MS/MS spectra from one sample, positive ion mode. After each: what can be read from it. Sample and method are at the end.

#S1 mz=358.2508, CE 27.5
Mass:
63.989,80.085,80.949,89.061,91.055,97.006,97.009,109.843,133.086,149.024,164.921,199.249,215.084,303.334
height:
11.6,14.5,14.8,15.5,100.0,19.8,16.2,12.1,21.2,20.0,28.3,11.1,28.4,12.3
Best ion formula, uncertain: C19H34NO5+. What was isolated is the M+2 isotope of that ion. The spectrum may be mixed. Retention time: 1.2 min.

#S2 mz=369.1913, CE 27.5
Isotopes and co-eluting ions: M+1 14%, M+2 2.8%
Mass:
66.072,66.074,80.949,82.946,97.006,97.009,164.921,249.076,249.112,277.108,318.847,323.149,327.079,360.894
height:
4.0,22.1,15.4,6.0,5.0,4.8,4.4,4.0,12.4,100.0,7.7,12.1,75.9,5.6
Ion C19H29O7+, likely [M+H]+ of C19H28O7; structure open. Some main peaks are unassigned, so the spectrum may be mixed. Retention time: 1.2 min.

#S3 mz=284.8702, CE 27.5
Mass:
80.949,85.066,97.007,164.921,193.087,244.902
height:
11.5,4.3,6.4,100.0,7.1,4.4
Reads as inorganic or metal-containing ion. The spectrum may be mixed. Retention time: 1.3 min.

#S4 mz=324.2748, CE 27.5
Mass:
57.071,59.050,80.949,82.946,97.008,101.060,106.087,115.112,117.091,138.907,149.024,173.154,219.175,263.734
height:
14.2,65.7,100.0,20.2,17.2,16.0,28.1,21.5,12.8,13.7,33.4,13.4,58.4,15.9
Composition C16H38NO5+; not identified further. The spectrum may be mixed. Retention time: 1.3 min.

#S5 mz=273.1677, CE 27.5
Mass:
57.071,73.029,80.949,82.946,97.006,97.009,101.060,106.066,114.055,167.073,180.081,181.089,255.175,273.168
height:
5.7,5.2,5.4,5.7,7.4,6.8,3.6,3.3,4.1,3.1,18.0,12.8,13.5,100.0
Composition C12H26NaO5+; not identified further. This ion alone may not settle the call. The spectrum may be mixed. Retention time: 1.3 min.

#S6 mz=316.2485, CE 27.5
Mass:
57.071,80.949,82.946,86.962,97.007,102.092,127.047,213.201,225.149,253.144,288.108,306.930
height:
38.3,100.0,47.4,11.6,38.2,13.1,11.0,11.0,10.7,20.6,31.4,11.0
Best ion formula, uncertain: C17H34NO4+. This ion alone may not settle the call. Some main peaks are unassigned, so the spectrum may be mixed. The spectrum may be mixed. Retention time: 1.3 min.

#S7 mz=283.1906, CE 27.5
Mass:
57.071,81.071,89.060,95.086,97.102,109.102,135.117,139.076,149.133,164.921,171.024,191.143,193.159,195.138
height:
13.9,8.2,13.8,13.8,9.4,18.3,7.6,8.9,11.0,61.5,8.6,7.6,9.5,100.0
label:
C4H9+,C6H9+,-,C7H11+ loss of C9H16O4,C7H13+ loss of C9H14O4,C8H13+ loss of C8H14O4,C10H15+ loss of C6H12O4,C8H11O2+ loss of C8H16O2,C11H17+ loss of C5H10O4,-,-,C13H19O+ loss of C3H8O3,C13H21O+ loss of C3H6O3,C12H19O2+ loss of C4H8O2
Ion C16H27O4+, likely [M+H]+ of C16H26O4; structure open. The spectrum may be mixed. Retention time: 1.3 min.

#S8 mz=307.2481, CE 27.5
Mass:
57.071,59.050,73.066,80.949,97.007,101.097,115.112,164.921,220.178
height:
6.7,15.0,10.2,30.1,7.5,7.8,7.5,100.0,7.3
Composition C16H35O5+; not identified further. A better scan would help confirm this. Some main peaks are unassigned, so the spectrum may be mixed. The spectrum may be mixed. Retention time: 1.3 min.

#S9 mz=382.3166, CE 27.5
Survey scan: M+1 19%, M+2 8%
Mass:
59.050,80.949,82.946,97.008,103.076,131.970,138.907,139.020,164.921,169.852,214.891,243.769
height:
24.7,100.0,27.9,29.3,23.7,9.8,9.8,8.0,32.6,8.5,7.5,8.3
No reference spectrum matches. Formula: undetermined. Low-mass fragments fit 103.076 C5H11O2+, 59.050 C3H7O+. Retention time: 1.3 min.

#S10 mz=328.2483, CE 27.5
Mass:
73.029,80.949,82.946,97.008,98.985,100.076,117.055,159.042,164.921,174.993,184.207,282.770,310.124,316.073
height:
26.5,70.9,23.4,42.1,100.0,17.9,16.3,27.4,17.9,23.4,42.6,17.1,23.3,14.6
Best ion formula, uncertain: C18H34NO4+. A better scan would help confirm this. The spectrum may be mixed. Retention time: 1.3 min.

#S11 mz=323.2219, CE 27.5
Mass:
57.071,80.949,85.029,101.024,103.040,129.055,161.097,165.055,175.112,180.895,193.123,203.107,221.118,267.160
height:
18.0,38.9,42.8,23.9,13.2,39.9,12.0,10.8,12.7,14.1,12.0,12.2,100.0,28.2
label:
C4H9+,-,C4H5O2+,C4H5O3+,C4H7O3+,C6H9O3+ loss of C13H22O,C11H13O+ loss of C8H18O3,C9H9O3+ loss of C10H22O,C12H15O+ loss of C7H16O3,-,C12H17O2+ loss of C7H14O2,-,C13H17O3+ loss of C6H14O,C15H23O4+ loss of C4H8
Ion C19H31O4+, likely [M+H]+ of C19H30O4; structure open. The spectrum may be mixed. Retention time: 1.3 min.

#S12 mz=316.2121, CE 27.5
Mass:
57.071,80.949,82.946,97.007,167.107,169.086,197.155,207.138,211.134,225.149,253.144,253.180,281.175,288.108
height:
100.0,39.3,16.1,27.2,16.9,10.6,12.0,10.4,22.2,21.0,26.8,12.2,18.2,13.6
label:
C4H9+,-,-,-,C10H15O2+ loss of C6H15NO3,C9H13O3+ loss of C7H17NO2,C12H21O2+ loss of C4H9NO3,C13H19O2+ loss of C3H11NO3,C12H19O3+ loss of C4H11NO2,C13H21O3+ loss of C3H9NO2,C14H21O4+ loss of C2H9NO,C15H25O3+ loss of CH5NO2,C16H25O4+ loss of H2O + NH3,-
Ion C16H30NO5+, likely [M+NH4]+ of C16H26O5; structure open. The spectrum may be mixed. Retention time: 1.4 min.

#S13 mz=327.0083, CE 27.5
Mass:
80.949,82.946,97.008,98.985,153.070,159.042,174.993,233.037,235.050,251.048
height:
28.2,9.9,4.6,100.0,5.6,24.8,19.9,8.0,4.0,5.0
Best ion formula, uncertain: C9H19Cl3O4P+. The spectrum may be mixed. Retention time: 1.4 min.

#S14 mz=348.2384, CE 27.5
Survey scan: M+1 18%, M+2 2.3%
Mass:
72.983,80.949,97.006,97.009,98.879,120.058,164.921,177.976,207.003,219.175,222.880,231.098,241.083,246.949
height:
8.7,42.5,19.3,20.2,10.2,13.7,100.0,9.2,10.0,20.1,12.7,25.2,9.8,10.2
Best ion formula, uncertain: C17H34NO6+. The call may need more than this one scan. Some main peaks are unassigned, so the spectrum may be mixed. Retention time: 1.4 min.

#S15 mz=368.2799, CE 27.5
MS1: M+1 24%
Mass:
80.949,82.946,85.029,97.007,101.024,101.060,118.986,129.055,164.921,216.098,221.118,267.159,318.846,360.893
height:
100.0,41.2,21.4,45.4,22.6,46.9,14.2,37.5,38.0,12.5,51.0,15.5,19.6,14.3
Best ion formula, uncertain: C21H38NO4+. This ion alone may not settle the call. Some main peaks are unassigned, so the spectrum may be mixed. Retention time: 1.4 min.

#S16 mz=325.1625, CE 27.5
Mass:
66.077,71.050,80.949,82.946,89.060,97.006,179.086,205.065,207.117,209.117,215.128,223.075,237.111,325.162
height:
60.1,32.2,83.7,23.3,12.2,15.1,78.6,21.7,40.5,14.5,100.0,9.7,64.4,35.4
[M+Na]+ of C15H26O6, probably Tributyrin (C4:0), CCCC(=O)OCC(COC(=O)CCC)OC(=O)CCC. Some main peaks are unassigned, so the spectrum may be mixed. The spectrum may be mixed. Retention time: 1.4 min.

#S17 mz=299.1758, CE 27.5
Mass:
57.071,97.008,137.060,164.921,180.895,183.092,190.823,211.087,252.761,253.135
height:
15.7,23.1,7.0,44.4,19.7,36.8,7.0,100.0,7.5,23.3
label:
C4H9+,-,C8H9O2+ loss of C10H14N2,-,-,C12H11N2+ loss of C6H12O2,-,C13H11N2O+ loss of C5H12O,-,C16H17N2O+ loss of C2H6O
Best ion formula, uncertain: C18H23N2O2+. The spectrum may be mixed. Retention time: 1.4 min.

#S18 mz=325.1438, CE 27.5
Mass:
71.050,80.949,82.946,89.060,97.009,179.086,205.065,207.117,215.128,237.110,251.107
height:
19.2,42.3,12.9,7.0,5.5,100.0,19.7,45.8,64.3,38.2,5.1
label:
C4H7O+,-,-,-,-,C14H11+ loss of C6H10O4,C15H9O+ loss of C5H12O3,C16H15+ loss of C4H6O4,-,-,C17H15O2+ loss of C3H6O2
Ion C20H21O4+, likely [M+H]+ of C20H20O4; structure open. The spectrum may be mixed. Retention time: 1.4 min.

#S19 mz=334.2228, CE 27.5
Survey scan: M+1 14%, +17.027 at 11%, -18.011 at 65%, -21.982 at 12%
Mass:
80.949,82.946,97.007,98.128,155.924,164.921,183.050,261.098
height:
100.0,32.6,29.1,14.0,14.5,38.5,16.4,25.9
Composition C16H32NO6+; not identified further. This ion alone may not settle the call. Some main peaks are unassigned, so the spectrum may be mixed. Retention time: 1.4 min.

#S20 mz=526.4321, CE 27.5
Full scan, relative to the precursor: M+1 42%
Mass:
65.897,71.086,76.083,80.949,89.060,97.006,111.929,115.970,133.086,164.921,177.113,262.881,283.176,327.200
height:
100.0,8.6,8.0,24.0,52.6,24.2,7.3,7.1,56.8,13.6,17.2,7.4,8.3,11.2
Composition C27H60NO8+; not identified further. A better scan would help confirm this. Some main peaks are unassigned, so the spectrum may be mixed. Retention time: 1.4 min.

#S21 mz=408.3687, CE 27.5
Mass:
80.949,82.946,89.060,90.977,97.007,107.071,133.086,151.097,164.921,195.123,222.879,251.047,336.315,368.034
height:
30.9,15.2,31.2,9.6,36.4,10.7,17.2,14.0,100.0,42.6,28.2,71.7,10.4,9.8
Best ion formula, uncertain: C22H50NO5+. The call may need more than this one scan. Some main peaks are unassigned, so the spectrum may be mixed. The spectrum may be mixed. Retention time: 1.4 min.

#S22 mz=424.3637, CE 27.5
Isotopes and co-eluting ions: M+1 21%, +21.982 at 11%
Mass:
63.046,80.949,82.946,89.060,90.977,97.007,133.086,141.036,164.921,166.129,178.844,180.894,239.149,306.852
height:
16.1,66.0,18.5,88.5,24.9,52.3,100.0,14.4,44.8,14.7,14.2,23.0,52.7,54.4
[M+NH4]+ of C22H46O6; probably Laureth-5, CCCCCCCCCCCCOCCOCCOCCOCCOCCO or a near isomer. Some main peaks are unassigned, so the spectrum may be mixed. Retention time: 1.4 min.

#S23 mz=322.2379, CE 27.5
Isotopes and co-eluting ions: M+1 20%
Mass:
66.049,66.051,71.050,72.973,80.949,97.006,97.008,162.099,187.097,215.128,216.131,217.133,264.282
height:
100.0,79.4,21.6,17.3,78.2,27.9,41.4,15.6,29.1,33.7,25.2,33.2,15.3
Best ion formula, uncertain: C19H32NO3+. Some main peaks are unassigned, so the spectrum may be mixed. Retention time: 1.5 min.

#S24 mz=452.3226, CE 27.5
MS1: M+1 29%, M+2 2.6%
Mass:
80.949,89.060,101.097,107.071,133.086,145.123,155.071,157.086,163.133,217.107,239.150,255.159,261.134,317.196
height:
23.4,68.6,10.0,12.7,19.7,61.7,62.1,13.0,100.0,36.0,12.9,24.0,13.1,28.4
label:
-,C4H9O2+,C6H13O+ (*CCOCCCC),C4H11O3+,C6H13O3+,C8H17O2+ (*CCOCCOCCCC),C8H11O3+,C8H13O3+,C8H19O3+ (*OCCOCCOCCCC),C10H17O5+,C10H23O6+,-,-,-
[M+NH4]+ of C22H42O8, probably Bis[2-(2-butoxyethoxy)ethyl] hexandioate, CCCCOCCOCCOC(=O)CCCCC(=O)OCCOCCOCCCC. Retention time: 1.5 min.
Candidates for C22H42O8 [M+NH4]+, with the chance of each: Bis[2-(2-butoxyethoxy)ethyl] hexandioate, CCCCOCCOCCOC(=O)CCCCC(=O)OCCOCCOCCCC (0.71); something else (0.29)

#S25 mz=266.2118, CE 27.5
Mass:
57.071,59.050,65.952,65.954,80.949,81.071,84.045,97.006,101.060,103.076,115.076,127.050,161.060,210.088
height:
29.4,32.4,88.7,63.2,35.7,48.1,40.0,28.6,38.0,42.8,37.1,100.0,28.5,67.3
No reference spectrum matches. Formula: undetermined. Low-mass fragments fit 115.076 C6H11O2+, 103.076 C5H11O2+, 101.060 C5H9O2+, 84.045 C4H6NO+, 81.071 C6H9+, 59.050 C3H7O+, 57.071 C4H9+. Possible markers: 84.045 (glutamate or glutamine fragment). The spectrum may be mixed. Retention time: 1.5 min.

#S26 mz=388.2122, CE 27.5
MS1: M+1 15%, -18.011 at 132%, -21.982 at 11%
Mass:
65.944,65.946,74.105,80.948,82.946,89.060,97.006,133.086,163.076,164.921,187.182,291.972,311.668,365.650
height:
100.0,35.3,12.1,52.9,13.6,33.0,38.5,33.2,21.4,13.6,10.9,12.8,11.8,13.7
Best ion formula, uncertain: C22H30NO5+. The call may need more than this one scan. Some main peaks are unassigned, so the spectrum may be mixed. Retention time: 1.5 min.

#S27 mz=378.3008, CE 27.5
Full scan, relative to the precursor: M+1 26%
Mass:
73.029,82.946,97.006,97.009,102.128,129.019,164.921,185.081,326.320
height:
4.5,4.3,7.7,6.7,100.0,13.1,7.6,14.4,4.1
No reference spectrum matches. Formula candidates: C23H40NO3+, score 0.53. Top candidate: [M+H]+ of C23H39NO3. Under C23H40NO3+: fragment formulas: 102.128 C6H16N+, 73.029 C3H5O2+. Retention time: 1.5 min.

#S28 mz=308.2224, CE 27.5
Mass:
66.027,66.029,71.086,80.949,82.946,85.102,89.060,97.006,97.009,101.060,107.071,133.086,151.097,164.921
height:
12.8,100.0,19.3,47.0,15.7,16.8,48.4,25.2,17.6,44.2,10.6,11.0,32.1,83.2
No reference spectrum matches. Formula: undetermined. Low-mass fragments fit 107.071 C4H11O3+, 101.060 C5H9O2+, 89.060 C4H9O2+, 85.102 C6H13+, 71.086 C5H11+. Possible markers: 89.060 (polyethylene glycol unit). The spectrum may be mixed. Retention time: 1.5 min.

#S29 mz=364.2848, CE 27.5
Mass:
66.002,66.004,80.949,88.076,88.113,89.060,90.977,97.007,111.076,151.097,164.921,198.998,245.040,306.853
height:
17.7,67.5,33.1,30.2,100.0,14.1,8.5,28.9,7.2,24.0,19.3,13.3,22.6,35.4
Composition C22H38NO3+; not identified further. Some main peaks are unassigned, so the spectrum may be mixed. The spectrum may be mixed. Retention time: 1.5 min.

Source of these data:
Sample origin: Homo sapiens
Acquired on: Thermo Q Exactive Orbitrap
Preparation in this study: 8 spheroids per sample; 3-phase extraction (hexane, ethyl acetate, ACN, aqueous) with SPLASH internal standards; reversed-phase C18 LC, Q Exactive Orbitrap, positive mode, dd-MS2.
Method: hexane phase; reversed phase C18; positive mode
Treatment: adipogenic differentiation cocktail
Strain: TERT-hWA
Time: day 12
Extract: hexane phase
Material: Adipocyte spheroids
Study: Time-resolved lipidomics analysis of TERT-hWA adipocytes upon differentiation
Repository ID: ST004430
